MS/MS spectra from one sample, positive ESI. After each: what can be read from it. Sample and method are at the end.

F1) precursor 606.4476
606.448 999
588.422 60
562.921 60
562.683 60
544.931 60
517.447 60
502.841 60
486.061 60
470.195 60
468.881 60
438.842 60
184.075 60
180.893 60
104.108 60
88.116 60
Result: Best ion formula, uncertain: C32H65NO7P+. It comes off at 6.0 min.

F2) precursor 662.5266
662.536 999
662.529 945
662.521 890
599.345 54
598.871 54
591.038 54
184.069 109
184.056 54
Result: Best ion formula, uncertain: C36H74N2O6P+. The selected precursor is its M+1 isotope peak. It comes off at 6.8 min.

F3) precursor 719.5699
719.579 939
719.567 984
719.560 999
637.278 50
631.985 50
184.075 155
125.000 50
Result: Probably SM 34:1;O3, C39H79N2O7P, as [M+H]+. Estimated probability 0.81. It comes off at 6.9 min.
Assigned peaks: 125.000 = C2H6O4P+; 719.567 = precursor

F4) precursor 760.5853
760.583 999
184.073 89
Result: Best ion formula, uncertain: C42H83NO8P+. Estimated probability 0.66. It comes off at 10.8 min.
Assigned peaks: 184.073 = C5H15NO4P+; 760.583 = precursor

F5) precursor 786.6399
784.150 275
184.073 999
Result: Best ion formula, uncertain: C45H89NO7P+. It comes off at 11.3 min.
Assigned peaks: 184.073 = C5H15NO4P+

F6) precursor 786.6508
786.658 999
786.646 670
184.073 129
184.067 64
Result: A weak lead: SM 40:2;O2, C45H89N2O6P, [M+H]+. The selected precursor is its M+1 isotope peak. Estimated probability 0.56. It comes off at 12.6 min.

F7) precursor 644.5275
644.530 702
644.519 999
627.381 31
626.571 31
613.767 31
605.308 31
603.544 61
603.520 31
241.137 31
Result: Likely inorganic or metal-containing ion. Estimated probability 0.65. It comes off at 13.8 min.

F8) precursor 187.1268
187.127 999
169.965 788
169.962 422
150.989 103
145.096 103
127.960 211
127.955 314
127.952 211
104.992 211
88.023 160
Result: Best ion formula, uncertain: C9H19N2S+. This spectrum alone may not be enough to confirm it. It comes off at 16.0 min.

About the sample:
Organism: Homo sapiens
Preparation in this study: Plasma lipid extraction; UPLC (ACQUITY H-Class) coupled to TripleTOF 5600 mass spectrometer.
Clinical group: cervical intraepithelial neoplasia grade 1
Material: plasma
Title: Comparable plasma lipid changes in patients with high-grade cervical intraepithelial neoplasia and patients with cervical cancer
Keywords: Cervical cancer, Lipid metabolism
